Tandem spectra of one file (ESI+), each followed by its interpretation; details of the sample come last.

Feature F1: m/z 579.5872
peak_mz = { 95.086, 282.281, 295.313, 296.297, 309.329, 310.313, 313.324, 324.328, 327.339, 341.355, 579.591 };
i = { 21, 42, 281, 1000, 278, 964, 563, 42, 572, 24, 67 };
annotation = ["", "C18H36NO+", "C19H39N2+", "C19H38NO+", "C20H41N2+", "C20H40NO+", "C19H41N2O+", "C21H42NO+", "C20H43N2O+", "", "C37H75N2O2+ (precursor)"]
Call: [M+H]+ of C37H74N2O2; a weak lead is N-[2-(heptadecanoylamino)ethyl]octadecanamide, CCCCCCCCCCCCCCCCCC(=O)NCCNC(=O)CCCCCCCCCCCCCCCC or something close to it. Likely class: Fatty Acyls. (p = 0.66). Eluted at 67.6 min.
Candidates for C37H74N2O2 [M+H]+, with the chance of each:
  N-[2-(heptadecanoylamino)ethyl]octadecanamide, CCCCCCCCCCCCCCCCCC(=O)NCCNC(=O)CCCCCCCCCCCCCCCC, p=66%
  other, p=34%

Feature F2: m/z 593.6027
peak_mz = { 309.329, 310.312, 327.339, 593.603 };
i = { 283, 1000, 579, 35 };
annotation = ["C20H41N2+", "C20H40NO+", "C20H43N2O+", "C38H77N2O2+ (precursor)"]
Call: Likely CCCCCCCCCCCCCCCCCC(=O)NCCNC(=O)CCCCCCCCCCCCCCCCC or a close isomer (C38H76N2O2, [M+H]+). Likely class: Fatty Acyls. (p = 0.75). Eluted at 68.2 min.
Candidates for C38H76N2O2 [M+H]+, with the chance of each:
  CCCCCCCCCCCCCCCCCC(=O)NCCNC(=O)CCCCCCCCCCCCCCCCC, p=75%
  other, p=25%

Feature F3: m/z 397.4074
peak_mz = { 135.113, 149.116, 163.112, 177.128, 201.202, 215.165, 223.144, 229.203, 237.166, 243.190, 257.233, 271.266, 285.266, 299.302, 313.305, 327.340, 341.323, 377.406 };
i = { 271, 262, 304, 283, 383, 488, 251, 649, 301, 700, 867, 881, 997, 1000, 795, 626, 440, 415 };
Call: Best ion formula, uncertain: C26H53O2+. Some main peaks are unassigned, so the spectrum may be mixed. Eluted at 67.4 min.

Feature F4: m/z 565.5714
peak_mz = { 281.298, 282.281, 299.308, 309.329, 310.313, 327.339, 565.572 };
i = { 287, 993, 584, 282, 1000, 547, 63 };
annotation = ["C18H37N2+", "C18H36NO+", "C18H39N2O+", "C20H41N2+", "C20H40NO+", "C20H43N2O+", "C36H73N2O2+ (precursor)"]
Call: Likely N-[2-(hexadecanoylamino)ethyl]octadecanamide, CCCCCCCCCCCCCCCCCC(=O)NCCNC(=O)CCCCCCCCCCCCCCC or a close isomer (C36H72N2O2, [M+H]+). Likely class: Fatty Acyls. (p = 0.73). Eluted at 67.7 min.
Candidates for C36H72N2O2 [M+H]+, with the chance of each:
  N-[2-(hexadecanoylamino)ethyl]octadecanamide, CCCCCCCCCCCCCCCCCC(=O)NCCNC(=O)CCCCCCCCCCCCCCC, p=73%
  other, p=27%

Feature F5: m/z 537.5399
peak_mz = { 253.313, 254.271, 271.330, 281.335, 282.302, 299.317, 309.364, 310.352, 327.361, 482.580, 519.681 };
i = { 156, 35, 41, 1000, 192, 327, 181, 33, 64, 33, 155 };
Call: The ion is C34H69N2O2+. A better scan would help confirm this. Some main peaks are unassigned, so the spectrum may be mixed. Eluted at 67.3 min.

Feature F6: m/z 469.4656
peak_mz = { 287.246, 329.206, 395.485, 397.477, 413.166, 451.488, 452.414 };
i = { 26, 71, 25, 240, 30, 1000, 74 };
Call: Best ion formula, uncertain: C30H61O3+. A better scan would help confirm this. Eluted at 67.4 min.

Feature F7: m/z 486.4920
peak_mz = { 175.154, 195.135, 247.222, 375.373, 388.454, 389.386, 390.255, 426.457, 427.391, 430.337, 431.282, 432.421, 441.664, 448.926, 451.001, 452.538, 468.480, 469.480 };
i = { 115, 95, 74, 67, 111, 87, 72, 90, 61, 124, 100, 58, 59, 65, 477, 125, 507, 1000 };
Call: Best ion formula, uncertain: C30H64NO3+. Eluted at 67.5 min.

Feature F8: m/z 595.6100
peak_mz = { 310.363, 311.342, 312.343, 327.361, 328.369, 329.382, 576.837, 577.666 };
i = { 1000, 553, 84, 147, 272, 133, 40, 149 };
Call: Best ion formula, uncertain: C38H77N2O2+. What was isolated is the M+2 isotope of that ion. Eluted at 68.4 min.

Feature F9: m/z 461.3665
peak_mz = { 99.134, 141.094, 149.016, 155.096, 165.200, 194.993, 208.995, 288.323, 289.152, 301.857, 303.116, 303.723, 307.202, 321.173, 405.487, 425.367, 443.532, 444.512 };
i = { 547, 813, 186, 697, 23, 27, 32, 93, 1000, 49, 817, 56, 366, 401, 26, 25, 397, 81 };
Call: The ion is C29H49O4+. A better scan would help confirm this. Some main peaks are unassigned, so the spectrum may be mixed. Eluted at 68.2 min.

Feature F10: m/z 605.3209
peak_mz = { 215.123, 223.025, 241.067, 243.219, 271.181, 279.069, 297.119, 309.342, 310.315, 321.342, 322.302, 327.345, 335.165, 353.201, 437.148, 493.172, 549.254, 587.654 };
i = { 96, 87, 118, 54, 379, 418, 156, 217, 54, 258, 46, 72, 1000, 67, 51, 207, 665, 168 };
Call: The ion is C33H51O6P2+. A better scan would help confirm this. Eluted at 68.2 min.

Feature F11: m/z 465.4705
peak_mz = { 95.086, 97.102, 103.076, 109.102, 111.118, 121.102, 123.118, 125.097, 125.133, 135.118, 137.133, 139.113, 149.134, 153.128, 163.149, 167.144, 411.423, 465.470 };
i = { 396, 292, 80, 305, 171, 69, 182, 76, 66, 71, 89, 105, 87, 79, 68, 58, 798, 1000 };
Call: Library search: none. Formula candidates: C31H61O2+ (score 0.90, explains 97%). Assuming C31H61O2+: assigned ions: 411.423 C27H55O2+, 167.144 C11H19O+, 163.149 C12H19+, 153.128 C10H17O+, 149.134 C11H17+, 139.113 C9H15O+, 137.133 C10H17+, 135.118 C10H15+, 125.133 C9H17+, 125.097 C8H13O+, 123.118 C9H15+, 121.102 C9H13+, 111.118 C8H15+, 109.102 C8H13+, 103.076 C5H11O2+, 97.102 C7H13+, 95.086 C7H11+. Eluted at 68.3 min.

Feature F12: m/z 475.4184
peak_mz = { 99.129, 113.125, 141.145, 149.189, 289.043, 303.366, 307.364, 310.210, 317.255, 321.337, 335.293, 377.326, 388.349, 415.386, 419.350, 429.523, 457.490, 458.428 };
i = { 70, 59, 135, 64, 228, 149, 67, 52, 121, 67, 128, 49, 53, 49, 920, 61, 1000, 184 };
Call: Best ion formula, uncertain: C31H55O3+. A better scan would help confirm this. Eluted at 67.9 min.

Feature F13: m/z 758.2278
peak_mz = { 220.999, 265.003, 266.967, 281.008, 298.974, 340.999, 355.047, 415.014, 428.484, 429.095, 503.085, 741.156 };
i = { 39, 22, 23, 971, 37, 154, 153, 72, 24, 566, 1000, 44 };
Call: Likely siloxane background ion. A better scan would help confirm this. (p = 0.93). Eluted at 68.5 min.

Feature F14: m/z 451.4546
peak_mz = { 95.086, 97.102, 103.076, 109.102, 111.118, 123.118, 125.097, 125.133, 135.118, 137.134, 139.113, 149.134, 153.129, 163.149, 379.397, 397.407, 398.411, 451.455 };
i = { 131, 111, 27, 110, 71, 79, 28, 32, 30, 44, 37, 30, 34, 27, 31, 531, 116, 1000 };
annotation = ["C7H11+", "C7H13+", "C5H11O2+", "C8H13+", "C8H15+", "C9H15+", "C8H13O+", "C9H17+", "C10H15+", "C10H17+", "C9H15O+", "C11H17+", "C10H17O+", "C12H19+", "C26H51O+ loss of C4H8O", "C26H53O2+ loss of C4H6", "", "C30H59O2+ (precursor)"]
Call: Best ion formula, uncertain: C30H59O2+. This ion alone may not settle the call. (p = 0.51). Eluted at 67.4 min.

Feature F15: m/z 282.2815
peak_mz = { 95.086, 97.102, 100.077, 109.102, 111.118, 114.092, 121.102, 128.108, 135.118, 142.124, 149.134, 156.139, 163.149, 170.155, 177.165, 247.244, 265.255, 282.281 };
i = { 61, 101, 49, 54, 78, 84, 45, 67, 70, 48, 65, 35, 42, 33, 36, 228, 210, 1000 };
annotation = ["C7H11+", "C7H13+", "C5H10NO+", "C8H13+", "C8H15+", "C6H12NO+", "C9H13+", "C7H14NO+", "C10H15+", "C8H16NO+", "C11H17+", "C9H18NO+", "", "C10H20NO+", "", "C18H31+ loss of H2O + NH3", "C18H33O+ loss of NH3", "C18H36NO+ (precursor)"]
Call: Tentatively the lipid FA 18:1 amide (C18H35NO, [M+H]+). (p = 0.53). Eluted at 68.0 min.

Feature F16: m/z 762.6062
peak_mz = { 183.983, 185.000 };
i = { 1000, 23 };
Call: Best ion formula, uncertain: C42H85NO8P+. Some main peaks are unassigned, so the spectrum may be mixed. Eluted at 68.0 min.

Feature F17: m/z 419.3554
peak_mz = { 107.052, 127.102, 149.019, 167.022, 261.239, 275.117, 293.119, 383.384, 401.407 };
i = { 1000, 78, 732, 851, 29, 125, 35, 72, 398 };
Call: The ion is C27H47O3+. A better scan would help confirm this. Some main peaks are unassigned, so the spectrum may be mixed. Eluted at 68.0 min.

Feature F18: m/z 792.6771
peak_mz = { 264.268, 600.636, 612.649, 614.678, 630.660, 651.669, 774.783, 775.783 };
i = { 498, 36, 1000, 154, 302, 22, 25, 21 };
annotation = ["", "", "C43H82N+", "", "C43H84NO+", "", "", ""]
Call: Likely the lipid HexCer 42:2;O2 (C48H91NO8, [M+H-H2O]+). A better scan would help confirm this. (p = 0.74). Eluted at 67.7 min.

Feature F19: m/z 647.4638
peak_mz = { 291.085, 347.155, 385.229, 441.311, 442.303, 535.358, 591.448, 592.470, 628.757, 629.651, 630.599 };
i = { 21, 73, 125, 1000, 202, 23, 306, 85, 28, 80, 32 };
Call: The ion is C42H64O3P+. A better scan would help confirm this. Eluted at 67.5 min.

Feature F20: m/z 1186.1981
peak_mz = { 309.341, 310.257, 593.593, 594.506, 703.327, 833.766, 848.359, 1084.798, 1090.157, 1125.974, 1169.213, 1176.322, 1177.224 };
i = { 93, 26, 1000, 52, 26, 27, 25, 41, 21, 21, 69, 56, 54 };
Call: Best ion formula, uncertain: C76H153N4O4+. This ion alone may not settle the call. Some main peaks are unassigned, so the spectrum may be mixed. Eluted at 68.5 min.

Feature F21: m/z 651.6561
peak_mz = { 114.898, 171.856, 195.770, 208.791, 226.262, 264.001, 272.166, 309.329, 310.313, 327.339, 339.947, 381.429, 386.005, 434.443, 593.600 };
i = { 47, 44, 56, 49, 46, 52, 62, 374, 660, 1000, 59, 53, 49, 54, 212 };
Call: Likely inorganic or metal-containing ion. A better scan would help confirm this. (p = 0.78). Eluted at 68.5 min.

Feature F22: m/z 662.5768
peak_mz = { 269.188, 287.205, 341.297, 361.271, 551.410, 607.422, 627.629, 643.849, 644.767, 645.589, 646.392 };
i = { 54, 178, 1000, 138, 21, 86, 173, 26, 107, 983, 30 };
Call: Best ion formula, uncertain: C41H76NO5+. Some main peaks are unassigned, so the spectrum may be mixed. Eluted at 67.8 min.

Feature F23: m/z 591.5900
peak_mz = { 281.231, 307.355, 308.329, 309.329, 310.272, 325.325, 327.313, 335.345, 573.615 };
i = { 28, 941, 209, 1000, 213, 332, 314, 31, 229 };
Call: The ion is C38H75N2O2+. A better scan would help confirm this. Eluted at 67.2 min.

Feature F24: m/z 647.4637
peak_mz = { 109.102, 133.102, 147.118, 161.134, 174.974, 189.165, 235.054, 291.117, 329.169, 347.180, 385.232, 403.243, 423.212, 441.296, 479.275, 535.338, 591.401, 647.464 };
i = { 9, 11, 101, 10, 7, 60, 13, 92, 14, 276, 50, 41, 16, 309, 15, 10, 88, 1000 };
annotation = ["", "", "C11H15+", "", "", "C14H21+", "C12H12O3P+", "C16H20O3P+", "", "C20H28O3P+", "", "C24H36O3P+", "C26H32O3P+", "", "C30H40O3P+", "", "C38H56O3P+ loss of C4H8", "C42H64O3P+ (precursor)"]
Call: [M+H]+ of C42H63O3P; a weak lead is Irgafos 168, CC(C)(C)c1ccc(OP(Oc2ccc(C(C)(C)C)cc2C(C)(C)C)Oc2ccc(C(C)(C)C)cc2C(C)(C)C)c(C(C)(C)C)c1 or something close to it. Likely class: Benzene and substituted derivatives. (p = 0.61). Eluted at 68.7 min.
Candidates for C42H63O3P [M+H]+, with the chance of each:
  Irgafos 168, CC(C)(C)c1ccc(OP(Oc2ccc(C(C)(C)C)cc2C(C)(C)C)Oc2ccc(C(C)(C)C)cc2C(C)(C)C)c(C(C)(C)C)c1, p=32%
  tris(3,5-ditert-butylphenyl) phosphite, CC(C)(C)c1cc(OP(Oc2cc(C(C)(C)C)cc(C(C)(C)C)c2)Oc2cc(C(C)(C)C)cc(C(C)(C)C)c2)cc(C(C)(C)C)c1, p=4%
  other, p=64%

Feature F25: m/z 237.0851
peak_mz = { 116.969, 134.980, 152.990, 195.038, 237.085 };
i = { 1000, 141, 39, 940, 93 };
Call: Reads as calcium adduct ion (CaC8H21O3S+). (p = 0.93). Eluted at 68.1 min.

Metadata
Source: Mus musculus
MS platform: LTQ Orbitrap Velos
Preparation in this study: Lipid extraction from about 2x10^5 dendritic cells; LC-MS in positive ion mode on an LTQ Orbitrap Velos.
Sample metadata: time: 24 h; treatment: West Nile virus wild type (WNV-NY); method: lipidomics, positive mode, LTQ Orbitrap Velos; material: dendritic cells
Project: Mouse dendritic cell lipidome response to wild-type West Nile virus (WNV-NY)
Tags: omics, proteomics, West Nile virus
